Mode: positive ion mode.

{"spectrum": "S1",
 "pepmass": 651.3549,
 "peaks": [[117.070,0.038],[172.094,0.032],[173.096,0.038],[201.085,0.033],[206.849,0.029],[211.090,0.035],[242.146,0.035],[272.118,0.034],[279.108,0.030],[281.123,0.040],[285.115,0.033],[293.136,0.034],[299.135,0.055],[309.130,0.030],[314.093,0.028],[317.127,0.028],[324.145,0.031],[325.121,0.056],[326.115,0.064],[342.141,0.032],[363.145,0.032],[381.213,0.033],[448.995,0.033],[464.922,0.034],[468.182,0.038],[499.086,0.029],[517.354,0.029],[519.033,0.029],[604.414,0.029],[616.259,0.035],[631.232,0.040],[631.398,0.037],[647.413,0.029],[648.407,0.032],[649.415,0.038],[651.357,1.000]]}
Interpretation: Ion formula probably C29H56NaO14+. Another ion of the same compound would help confirm this. Retention 4.9 min.

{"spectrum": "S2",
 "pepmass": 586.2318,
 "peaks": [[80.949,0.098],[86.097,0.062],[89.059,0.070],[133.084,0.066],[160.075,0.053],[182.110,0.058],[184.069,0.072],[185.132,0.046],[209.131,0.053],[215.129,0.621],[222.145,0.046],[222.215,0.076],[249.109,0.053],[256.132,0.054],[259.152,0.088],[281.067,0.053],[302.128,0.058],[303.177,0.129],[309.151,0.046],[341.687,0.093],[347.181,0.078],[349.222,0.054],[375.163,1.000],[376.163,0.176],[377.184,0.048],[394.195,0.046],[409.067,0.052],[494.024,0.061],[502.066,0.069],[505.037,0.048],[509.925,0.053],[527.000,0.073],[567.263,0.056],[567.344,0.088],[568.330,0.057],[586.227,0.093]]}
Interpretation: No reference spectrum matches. No confident formula. Small ions: 89.059 C4H9O2+, 86.097 C5H12N+. Retention 4.8 min.

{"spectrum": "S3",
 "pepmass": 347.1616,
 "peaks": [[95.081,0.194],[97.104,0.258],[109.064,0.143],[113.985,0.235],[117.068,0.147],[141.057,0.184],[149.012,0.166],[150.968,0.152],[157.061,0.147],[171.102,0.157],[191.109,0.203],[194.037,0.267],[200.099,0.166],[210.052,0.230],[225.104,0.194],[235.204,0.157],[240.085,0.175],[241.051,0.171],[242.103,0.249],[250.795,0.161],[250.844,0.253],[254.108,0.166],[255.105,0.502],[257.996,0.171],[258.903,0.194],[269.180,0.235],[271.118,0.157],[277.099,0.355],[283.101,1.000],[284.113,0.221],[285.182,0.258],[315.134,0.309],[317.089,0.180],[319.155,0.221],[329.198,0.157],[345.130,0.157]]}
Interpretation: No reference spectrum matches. No confident formula. Precursor loses CH4O to 315.134. Small ions: 109.064 C7H9O+. Retention 4.7 min.

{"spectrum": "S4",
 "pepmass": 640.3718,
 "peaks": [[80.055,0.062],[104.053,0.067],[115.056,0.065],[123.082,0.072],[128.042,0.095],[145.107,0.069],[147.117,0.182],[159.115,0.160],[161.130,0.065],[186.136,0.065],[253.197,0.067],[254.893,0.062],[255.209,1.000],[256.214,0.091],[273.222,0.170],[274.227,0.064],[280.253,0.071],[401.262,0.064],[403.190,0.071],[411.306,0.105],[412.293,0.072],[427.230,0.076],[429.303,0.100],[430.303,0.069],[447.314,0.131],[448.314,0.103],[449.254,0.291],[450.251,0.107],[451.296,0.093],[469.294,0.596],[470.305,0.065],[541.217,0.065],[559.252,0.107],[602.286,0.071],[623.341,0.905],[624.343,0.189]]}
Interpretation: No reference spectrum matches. No confident formula. Small ions: 147.117 C11H15+. Retention 6.7 min.

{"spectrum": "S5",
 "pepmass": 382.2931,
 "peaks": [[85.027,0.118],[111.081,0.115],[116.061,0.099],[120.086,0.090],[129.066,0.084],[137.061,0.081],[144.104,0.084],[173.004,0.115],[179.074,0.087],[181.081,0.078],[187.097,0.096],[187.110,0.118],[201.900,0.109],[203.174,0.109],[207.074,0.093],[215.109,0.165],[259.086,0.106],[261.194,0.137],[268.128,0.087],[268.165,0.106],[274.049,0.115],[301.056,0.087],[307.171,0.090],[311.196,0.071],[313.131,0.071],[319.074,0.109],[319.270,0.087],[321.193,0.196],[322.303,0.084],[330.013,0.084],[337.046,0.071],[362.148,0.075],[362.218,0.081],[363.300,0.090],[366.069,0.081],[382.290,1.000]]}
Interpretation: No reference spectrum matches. No confident formula. Small ions: 129.066 C5H9N2O2+. Retention 6.5 min.

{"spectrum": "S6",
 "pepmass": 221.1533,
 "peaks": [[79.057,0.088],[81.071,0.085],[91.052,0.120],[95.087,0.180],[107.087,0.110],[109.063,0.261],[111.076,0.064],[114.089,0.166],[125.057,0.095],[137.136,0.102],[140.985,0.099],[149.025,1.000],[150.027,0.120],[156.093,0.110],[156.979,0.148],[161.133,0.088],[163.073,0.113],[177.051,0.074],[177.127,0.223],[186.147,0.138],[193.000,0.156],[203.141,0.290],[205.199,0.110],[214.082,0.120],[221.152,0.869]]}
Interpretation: Ion formula probably C14H21O2+. Some main peaks are unassigned, so the spectrum may be mixed. Retention 5.8 min.

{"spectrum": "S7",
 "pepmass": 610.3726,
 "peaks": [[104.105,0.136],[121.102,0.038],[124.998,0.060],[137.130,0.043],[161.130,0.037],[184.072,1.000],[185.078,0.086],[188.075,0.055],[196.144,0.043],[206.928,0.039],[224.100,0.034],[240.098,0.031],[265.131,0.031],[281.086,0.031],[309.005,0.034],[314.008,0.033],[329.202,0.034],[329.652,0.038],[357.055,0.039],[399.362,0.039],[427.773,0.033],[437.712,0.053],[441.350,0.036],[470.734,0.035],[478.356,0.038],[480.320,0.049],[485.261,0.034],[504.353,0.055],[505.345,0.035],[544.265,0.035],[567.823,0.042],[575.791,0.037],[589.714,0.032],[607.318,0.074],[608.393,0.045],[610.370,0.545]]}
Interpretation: Likely formula C29H56NO10P ([M+H]+, ion C29H57NO10P+). Likely class: Glycerophospholipids. This scan alone may not settle the call. Retention 8.1 min.

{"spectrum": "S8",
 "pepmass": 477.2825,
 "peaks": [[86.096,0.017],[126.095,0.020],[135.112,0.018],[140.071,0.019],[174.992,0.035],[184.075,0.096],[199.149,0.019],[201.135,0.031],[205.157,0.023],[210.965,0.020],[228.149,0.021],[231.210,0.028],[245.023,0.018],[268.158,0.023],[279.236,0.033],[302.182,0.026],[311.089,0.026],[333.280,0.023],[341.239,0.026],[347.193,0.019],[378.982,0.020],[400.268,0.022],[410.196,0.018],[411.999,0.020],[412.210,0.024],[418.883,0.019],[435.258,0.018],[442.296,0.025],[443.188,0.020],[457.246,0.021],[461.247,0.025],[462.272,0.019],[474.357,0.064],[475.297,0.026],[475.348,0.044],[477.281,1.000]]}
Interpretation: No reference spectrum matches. No confident formula. Small ions: 135.112 C5H15N2O2+, 86.096 C5H12N+. Retention 9.0 min.

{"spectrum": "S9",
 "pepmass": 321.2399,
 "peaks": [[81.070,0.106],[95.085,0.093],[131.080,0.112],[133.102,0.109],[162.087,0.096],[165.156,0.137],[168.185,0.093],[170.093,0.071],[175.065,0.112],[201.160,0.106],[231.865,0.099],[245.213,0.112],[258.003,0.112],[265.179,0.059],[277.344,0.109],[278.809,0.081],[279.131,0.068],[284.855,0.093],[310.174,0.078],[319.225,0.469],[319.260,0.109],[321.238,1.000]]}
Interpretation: Composition C18H34NaO3+; not identified further. Another ion of the same compound would help confirm this. Retention 9.1 min.

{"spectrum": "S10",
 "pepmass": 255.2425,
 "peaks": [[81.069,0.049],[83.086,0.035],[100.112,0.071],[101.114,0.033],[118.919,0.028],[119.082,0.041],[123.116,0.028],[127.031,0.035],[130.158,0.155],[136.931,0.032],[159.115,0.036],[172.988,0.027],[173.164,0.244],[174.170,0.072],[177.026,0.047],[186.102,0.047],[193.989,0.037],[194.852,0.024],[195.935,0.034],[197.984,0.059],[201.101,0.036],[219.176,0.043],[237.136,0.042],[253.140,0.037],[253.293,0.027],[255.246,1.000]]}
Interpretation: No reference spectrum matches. Candidate ion formulas, none certain: C15H31N2O+ (29% of fragment height). Small ions: 173.164 C9H21N2O+, 130.158 C8H20N+, 123.116 C9H15+, 100.112 C6H14N+, 83.086 C6H11+. Retention 7.7 min.

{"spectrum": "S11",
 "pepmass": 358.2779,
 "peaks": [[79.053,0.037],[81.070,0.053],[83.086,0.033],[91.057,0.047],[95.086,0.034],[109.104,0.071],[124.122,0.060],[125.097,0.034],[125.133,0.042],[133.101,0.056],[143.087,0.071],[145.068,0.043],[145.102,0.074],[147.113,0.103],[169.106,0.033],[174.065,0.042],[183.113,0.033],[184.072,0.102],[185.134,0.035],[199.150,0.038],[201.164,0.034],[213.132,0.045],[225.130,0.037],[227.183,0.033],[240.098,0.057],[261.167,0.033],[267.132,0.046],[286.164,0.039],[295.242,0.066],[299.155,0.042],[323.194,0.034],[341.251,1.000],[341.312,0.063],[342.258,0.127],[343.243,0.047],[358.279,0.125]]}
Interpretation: Ion formula probably C20H40NO2S+. This scan alone may not settle the call. Retention 7.7 min.
Assigned peaks: 81.070: C6H9+; 91.057: C4H11S+; 125.133: C9H17+; 133.101: C10H13+; 145.068: C7H13OS+; 341.251: C20H37O2S+ loss of NH3; 358.279: C20H40NO2S+ (precursor)

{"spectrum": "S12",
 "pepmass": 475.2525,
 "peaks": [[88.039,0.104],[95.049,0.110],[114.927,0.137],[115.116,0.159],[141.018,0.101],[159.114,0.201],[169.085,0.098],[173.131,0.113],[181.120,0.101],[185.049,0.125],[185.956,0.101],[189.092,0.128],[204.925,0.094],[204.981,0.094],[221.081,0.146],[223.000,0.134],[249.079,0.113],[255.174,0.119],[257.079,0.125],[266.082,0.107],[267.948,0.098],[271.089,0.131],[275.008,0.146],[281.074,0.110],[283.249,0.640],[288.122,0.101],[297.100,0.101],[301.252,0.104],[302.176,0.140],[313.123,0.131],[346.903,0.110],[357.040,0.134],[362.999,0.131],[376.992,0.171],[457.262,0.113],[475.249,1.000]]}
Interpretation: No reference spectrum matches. No confident formula. Small ions: 95.049 C6H7O+, 88.039 C3H6NO2+. Retention 4.6 min.

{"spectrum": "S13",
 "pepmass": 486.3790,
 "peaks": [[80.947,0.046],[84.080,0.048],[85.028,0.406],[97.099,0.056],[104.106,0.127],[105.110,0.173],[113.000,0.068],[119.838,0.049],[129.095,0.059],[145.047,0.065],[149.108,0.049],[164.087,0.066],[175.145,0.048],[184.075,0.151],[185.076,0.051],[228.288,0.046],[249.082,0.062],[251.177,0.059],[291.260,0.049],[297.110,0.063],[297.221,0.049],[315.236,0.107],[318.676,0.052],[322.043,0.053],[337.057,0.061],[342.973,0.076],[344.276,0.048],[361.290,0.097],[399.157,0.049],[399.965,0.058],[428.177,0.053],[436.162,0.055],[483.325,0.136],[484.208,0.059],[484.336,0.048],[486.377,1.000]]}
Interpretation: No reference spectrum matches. No confident formula. Small ions: 85.028 C4H5O2+, 84.080 C5H10N+. Retention 7.4 min.

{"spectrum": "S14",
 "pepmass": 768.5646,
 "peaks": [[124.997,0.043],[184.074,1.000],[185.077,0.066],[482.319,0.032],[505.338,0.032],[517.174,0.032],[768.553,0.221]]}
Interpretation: Ion formula probably C42H79N3O7P+. Retention 8.6 min.

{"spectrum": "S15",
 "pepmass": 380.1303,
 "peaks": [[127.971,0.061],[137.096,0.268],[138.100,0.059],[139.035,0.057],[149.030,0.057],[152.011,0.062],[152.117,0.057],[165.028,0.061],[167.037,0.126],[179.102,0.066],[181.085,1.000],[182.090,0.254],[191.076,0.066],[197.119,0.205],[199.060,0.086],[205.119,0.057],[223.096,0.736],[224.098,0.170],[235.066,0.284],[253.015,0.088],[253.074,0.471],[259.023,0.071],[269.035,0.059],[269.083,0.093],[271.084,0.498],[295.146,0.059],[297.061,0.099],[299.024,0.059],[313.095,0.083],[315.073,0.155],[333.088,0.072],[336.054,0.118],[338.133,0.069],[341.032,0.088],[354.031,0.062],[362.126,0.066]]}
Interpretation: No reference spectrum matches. No confident formula. Small ions: 152.117 C8H14N3+, 137.096 C9H13O+. Retention 5.2 min.

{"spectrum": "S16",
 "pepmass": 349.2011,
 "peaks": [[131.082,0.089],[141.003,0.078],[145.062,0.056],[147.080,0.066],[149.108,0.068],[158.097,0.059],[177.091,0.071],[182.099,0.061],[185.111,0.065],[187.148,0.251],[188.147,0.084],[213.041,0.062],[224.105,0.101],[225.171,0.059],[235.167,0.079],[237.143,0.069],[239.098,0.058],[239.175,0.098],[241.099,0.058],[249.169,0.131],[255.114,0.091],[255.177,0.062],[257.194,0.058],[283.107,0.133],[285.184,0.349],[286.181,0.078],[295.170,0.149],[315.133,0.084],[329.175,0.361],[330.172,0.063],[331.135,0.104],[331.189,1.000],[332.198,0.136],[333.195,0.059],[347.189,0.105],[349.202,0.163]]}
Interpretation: Ion formula probably C20H29O5+. Retention 4.9 min.
Assigned peaks: 147.080: C10H11O+; 177.091: C11H13O2+; 187.148: C14H19+; 235.167: C15H23O2+; 249.169: C12H25O5+; 285.184: C19H25O2+ loss of CH2O2 + H2O; 331.189: C20H27O4+ loss of H2O; 332.198: C20H28O4+•; 349.202: C20H29O5+ (precursor)

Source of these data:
Species: Homo sapiens
Instrument: maXis 4G
Preparation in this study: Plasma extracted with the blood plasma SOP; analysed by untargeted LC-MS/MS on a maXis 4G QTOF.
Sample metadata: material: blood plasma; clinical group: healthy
Title: Nobel twin study blood plasma
Accession: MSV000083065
